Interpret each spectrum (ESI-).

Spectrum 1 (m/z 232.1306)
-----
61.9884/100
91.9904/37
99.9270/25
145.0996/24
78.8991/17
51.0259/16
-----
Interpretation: Tentative composition C9H18N3O4-. This scan alone may not settle the call. The spectrum may be mixed. Retention time: 1135 s. CE 53.

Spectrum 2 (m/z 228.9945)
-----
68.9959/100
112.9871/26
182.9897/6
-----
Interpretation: Tentative composition C4H3F6O4-. Retention time: 1131 s. CE 53.
Annotated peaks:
  182.9897: C3HF6O2- (CH2O2 lost)
  68.9959: CF3- (C3H3F3O4 lost)

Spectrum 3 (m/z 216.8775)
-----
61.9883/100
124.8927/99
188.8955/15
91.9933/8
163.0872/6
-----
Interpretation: Likely inorganic or metal-containing ion. Retention time: 1153 s. CE 53.

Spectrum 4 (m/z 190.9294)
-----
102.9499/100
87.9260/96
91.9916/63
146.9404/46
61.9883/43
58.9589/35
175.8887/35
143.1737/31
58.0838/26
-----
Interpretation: Likely inorganic or metal-containing ion. Retention time: 1134 s. CE 53.

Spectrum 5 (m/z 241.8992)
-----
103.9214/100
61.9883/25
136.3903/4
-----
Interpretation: Likely inorganic or metal-containing ion. This scan alone may not settle the call. Retention time: 1150 s. CE 53.

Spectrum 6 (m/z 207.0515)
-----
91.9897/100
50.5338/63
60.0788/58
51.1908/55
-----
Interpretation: Tentative composition C7H11O7-. This scan alone may not settle the call. Some main peaks are unassigned, so the spectrum may be mixed. Retention time: 1125 s. CE 53.

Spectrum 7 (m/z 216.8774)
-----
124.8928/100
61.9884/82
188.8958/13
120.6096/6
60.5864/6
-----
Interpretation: Likely inorganic or metal-containing ion. Retention time: 1128 s. CE 53.

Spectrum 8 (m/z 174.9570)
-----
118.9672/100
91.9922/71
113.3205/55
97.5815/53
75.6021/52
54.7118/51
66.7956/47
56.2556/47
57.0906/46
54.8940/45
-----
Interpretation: Tentative composition C2H5ClO5P-. This scan alone may not settle the call. Some main peaks are unassigned, so the spectrum may be mixed. Retention time: 1147 s. CE 53.

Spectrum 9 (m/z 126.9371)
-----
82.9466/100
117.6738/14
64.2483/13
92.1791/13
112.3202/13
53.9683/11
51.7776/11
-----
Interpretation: Likely inorganic or metal-containing ion. This scan alone may not settle the call. Retention time: 1131 s. CE 53.

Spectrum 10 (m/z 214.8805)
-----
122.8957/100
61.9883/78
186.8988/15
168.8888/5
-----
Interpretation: Likely inorganic or metal-containing ion. Retention time: 1131 s. CE 53.

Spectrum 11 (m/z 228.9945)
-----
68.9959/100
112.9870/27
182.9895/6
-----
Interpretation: Tentative composition C4H3F6O4-. Retention time: 1153 s. CE 53.
Annotated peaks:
  182.9895: C3HF6O2- (CH2O2 lost)
  68.9959: CF3- (C3H3F3O4 lost)

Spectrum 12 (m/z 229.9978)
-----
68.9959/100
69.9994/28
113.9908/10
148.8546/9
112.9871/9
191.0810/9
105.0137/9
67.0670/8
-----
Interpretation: Tentative composition C4H3F6O4-. The selected precursor is its M+1 isotope peak. Retention time: 1134 s. CE 53.

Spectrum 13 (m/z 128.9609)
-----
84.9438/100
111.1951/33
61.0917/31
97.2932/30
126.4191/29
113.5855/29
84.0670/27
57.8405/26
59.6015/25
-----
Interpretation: Likely inorganic or metal-containing ion. This scan alone may not settle the call. The spectrum may be mixed. Retention time: 1151 s. CE 53.

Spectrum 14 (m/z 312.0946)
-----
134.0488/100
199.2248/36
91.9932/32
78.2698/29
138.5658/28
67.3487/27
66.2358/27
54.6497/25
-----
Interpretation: Tentative composition C11H14N5O6-. Some main peaks are unassigned, so the spectrum may be mixed. Retention time: 1141 s. CE 53.

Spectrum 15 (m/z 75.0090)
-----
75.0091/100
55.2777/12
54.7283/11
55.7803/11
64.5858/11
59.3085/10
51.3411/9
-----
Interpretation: The ion is C2H3O3-. This scan alone may not settle the call. Retention time: 1144 s. CE 53.

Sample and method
MS platform: Thermo Q Exactive Orbitrap
Run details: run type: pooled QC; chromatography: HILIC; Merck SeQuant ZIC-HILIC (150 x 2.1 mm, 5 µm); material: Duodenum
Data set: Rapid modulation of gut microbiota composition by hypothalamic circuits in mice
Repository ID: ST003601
